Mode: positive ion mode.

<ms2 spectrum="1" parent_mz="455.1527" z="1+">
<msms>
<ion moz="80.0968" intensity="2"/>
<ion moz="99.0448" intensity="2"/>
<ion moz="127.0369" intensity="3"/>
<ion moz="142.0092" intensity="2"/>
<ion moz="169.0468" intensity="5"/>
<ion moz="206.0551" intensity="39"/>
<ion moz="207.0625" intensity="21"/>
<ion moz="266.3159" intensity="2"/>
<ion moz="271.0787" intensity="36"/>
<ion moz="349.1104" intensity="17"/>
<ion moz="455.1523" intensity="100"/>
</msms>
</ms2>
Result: No confident match or formula. Retention 1.4 min.

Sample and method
Organism: Euphorbiaceae
Mass spectrometer: Q-Exactive Plus
Preparation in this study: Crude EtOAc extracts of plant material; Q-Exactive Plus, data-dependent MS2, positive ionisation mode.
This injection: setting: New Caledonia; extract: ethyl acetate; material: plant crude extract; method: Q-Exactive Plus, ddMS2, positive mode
Title: New Caledonian Euphorbiaceae part1
Repository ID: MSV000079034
